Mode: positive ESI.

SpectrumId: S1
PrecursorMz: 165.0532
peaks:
165.0559 -- 0.30
163.1190 -- 0.07
163.0752 -- 0.39
163.0453 -- 0.08
151.0950 -- 0.09
148.0436 -- 0.13
147.0432 -- 0.20 = C9H7O2+ (H2O lost)
146.0258 -- 0.10
145.0568 -- 0.08
137.0600 -- 0.07 = C8H9O2+ (CO lost)
127.0415 -- 0.08
126.0485 -- 0.08
123.0796 -- 0.07
123.0431 -- 1.00 = C7H7O2+ (C2H2O lost)
123.0201 -- 0.11
121.0660 -- 0.16 = C8H9O+ (CO2 lost)
119.0477 -- 0.23 = C8H7O+ (CH2O2 lost)
111.0421 -- 0.08 = C6H7O2+ (C3H2O lost)
109.0508 -- 0.08
107.0499 -- 0.08 = C7H7O+ (C2H2O2 lost)
105.0319 -- 0.23 = C7H5O+ (C2H4O2 lost)
102.0454 -- 0.10
101.0257 -- 0.07
95.0483 -- 0.23 = C6H7O+ (C3H2O2 lost)
91.0528 -- 0.16 = C7H7+ (C2H2O3 lost)
Annotation: Tentative composition C9H9O3+. It comes off at 22 s.

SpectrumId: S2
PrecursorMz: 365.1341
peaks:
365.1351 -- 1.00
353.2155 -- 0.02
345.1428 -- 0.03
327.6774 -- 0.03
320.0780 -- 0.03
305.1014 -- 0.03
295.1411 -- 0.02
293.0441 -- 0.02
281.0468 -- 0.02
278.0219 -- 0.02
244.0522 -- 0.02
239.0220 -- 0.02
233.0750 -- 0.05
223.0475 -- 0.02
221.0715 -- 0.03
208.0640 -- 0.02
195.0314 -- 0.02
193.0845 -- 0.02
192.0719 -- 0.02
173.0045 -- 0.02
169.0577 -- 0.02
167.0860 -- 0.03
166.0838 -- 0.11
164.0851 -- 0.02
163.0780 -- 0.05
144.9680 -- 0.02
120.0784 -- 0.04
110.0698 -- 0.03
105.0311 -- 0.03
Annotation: Composition C20H22NaO5+; not identified further. Another ion of the same compound would help confirm this. It comes off at 33 s.

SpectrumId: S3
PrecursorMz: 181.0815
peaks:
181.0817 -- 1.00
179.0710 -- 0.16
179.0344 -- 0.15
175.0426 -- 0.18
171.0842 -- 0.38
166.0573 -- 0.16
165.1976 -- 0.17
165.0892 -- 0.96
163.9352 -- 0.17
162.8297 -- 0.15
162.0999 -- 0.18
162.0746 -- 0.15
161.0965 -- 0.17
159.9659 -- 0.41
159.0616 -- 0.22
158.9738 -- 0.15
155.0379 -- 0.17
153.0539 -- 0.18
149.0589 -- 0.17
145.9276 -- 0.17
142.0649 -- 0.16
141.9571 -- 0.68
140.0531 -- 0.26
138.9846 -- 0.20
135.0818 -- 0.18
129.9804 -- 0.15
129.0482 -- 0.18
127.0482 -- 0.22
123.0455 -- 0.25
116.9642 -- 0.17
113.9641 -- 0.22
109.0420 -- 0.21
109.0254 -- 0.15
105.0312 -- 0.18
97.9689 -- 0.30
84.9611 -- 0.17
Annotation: Tentative composition C8H14NaO3+. Another ion of the same compound would help confirm this. Some main peaks are unassigned, so the spectrum may be mixed. It comes off at 88 s.

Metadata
Source: Homo sapiens
Acquired on: maXis
Run details: material: skin swab
Data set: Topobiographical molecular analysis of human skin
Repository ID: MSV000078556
